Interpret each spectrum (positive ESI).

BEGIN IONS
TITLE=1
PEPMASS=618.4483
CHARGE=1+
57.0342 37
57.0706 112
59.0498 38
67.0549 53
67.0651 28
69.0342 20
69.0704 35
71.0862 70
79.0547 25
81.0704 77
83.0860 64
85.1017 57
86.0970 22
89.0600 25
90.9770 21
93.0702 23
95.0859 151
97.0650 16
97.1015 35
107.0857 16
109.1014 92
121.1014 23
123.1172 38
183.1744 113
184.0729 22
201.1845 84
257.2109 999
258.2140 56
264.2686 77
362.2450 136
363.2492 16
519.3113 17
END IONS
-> The ion is C33H65NO7P+. It comes off at 3284 s.

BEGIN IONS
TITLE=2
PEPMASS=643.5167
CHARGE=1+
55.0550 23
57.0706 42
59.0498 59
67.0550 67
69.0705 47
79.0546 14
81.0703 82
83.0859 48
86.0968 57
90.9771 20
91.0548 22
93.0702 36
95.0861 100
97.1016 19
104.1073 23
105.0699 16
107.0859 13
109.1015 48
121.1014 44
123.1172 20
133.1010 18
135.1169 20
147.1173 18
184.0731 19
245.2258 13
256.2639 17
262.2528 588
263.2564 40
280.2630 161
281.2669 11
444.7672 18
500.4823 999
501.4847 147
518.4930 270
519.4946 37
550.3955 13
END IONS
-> The ion is C36H72N2O5P+. It comes off at 3286 s.

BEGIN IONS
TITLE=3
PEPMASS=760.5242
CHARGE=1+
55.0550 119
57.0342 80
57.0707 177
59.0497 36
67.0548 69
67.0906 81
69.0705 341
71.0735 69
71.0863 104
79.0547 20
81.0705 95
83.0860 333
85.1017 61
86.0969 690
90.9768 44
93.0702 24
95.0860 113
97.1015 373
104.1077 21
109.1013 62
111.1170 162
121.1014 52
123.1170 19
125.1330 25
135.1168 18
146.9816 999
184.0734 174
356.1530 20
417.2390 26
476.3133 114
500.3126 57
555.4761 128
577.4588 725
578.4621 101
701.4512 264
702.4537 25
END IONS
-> C42H76NNaO7P+; most likely C42H76NO7P as [M+Na]+. No structure assigned. Likely class: Glycerophospholipids. It comes off at 3286 s.
Peak assignments: 55.0550: C4H7+; 57.0342: C3H5O+; 57.0707: C4H9+; 67.0548: C5H7+; 69.0705: C5H9+; 71.0863: C5H11+; 81.0705: C6H9+; 83.0860: C6H11+; 85.1017: C6H13+; 86.0969: C5H12N+; 95.0860: C7H11+; 97.1015: C7H13+; 109.1013: C8H13+; 111.1170: C8H15+; 121.1014: C9H13+; 146.9816: C2H5NaO4P+; 476.3133: C22H48NNaO6P+; 500.3126: C24H48NNaO6P+; 555.4761: C35H64NaO3+

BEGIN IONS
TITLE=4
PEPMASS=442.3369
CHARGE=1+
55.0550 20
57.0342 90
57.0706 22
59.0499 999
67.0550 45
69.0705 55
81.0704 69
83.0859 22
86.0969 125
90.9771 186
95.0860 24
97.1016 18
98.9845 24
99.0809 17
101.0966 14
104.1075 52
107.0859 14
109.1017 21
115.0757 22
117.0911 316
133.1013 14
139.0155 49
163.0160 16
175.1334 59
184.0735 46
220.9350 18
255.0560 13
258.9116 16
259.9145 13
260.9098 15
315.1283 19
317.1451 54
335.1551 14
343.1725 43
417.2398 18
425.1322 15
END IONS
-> Likely PPG (7), CC(O)COC(C)COC(C)COC(C)COC(C)COC(C)COC(C)CO or a close isomer (C21H44O8, [M+NH4]+). Likely class: Organooxygen compounds. It comes off at 3289 s.
Candidates for C21H44O8 [M+NH4]+, with the chance of each: PPG (7), CC(O)COC(C)COC(C)COC(C)COC(C)COC(C)COC(C)CO: 0.33; CC(O)COCC(C)OCC(C)OCC(C)OCC(C)OCC(C)OCC(C)O: 0.06; other: 0.61
Peak assignments: 57.0342: C3H5O+; 59.0499: C3H7O+; 67.0550: C5H7+; 69.0705: C5H9+; 81.0704: C6H9+; 117.0911: C6H13O2+; 175.1334: C9H19O3+

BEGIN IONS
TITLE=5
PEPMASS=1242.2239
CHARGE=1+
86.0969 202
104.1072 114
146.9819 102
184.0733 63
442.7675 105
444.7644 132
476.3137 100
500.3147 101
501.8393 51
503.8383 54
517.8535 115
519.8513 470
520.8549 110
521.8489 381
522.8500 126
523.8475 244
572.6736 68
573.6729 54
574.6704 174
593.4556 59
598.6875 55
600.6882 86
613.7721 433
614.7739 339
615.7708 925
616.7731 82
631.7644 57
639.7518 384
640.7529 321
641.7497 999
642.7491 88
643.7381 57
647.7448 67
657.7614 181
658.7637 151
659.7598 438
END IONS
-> Low-mass fragments fit 104.1072 C5H14NO+, 86.0969 C5H12N+. It comes off at 3291 s.

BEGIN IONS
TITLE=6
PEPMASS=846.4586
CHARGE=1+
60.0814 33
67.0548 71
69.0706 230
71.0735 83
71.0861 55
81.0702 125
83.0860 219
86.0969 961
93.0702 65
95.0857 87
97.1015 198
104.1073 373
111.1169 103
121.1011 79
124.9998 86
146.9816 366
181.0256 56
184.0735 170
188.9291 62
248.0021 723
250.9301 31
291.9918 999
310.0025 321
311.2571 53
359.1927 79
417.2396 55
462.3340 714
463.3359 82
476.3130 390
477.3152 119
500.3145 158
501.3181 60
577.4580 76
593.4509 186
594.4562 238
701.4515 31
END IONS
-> Low-mass fragments fit 121.1011 C9H13+, 111.1169 C8H15+, 104.1073 C5H14NO+, 97.1015 C7H13+, 95.0857 C7H11+, 93.0702 C7H9+, 86.0969 C5H12N+, 83.0860 C6H11+, 81.0702 C6H9+, 71.0861 C5H11+, 69.0706 C5H9+, 67.0548 C5H7+. Commonly read as 104.1073 (choline), though other structures fit. It comes off at 3292 s.

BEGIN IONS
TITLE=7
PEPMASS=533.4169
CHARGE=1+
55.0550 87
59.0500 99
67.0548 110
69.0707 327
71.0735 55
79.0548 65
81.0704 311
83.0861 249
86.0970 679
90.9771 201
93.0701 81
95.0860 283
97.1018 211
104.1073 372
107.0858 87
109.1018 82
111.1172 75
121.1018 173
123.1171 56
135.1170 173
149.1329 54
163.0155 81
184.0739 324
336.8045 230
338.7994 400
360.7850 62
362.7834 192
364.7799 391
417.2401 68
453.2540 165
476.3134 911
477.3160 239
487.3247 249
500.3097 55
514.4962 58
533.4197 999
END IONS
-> Low-mass fragments fit 149.1329 C11H17+, 135.1170 C10H15+, 123.1171 C9H15+, 121.1018 C9H13+, 111.1172 C8H15+, 109.1018 C8H13+, 107.0858 C8H11+, 104.1073 C5H14NO+, 97.1018 C7H13+, 95.0860 C7H11+, 93.0701 C7H9+, 86.0970 C5H12N+, 83.0861 C6H11+, 81.0704 C6H9+, 79.0548 C6H7+, 67.0548 C5H7+. Commonly read as 104.1073 (choline), though other structures fit. It comes off at 3294 s.

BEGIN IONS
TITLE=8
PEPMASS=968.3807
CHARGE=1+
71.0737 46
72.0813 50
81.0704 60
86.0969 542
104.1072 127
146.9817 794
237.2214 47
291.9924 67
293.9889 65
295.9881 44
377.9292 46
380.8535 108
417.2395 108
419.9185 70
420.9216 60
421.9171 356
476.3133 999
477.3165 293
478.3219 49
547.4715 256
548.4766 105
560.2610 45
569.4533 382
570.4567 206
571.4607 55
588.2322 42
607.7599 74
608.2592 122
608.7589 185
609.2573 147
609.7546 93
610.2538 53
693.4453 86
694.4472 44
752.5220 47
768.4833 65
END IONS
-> Low-mass fragments fit 104.1072 C5H14NO+, 86.0969 C5H12N+, 81.0704 C6H9+. It comes off at 3299 s.

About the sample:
Organism: Vulcanidas insolatus
MS platform: Q Exactive
Preparation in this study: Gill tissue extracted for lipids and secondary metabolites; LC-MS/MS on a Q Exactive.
Sample: material: gill tissue
Title: Bathymodiolus comp
Keywords: metabolomics
Accession: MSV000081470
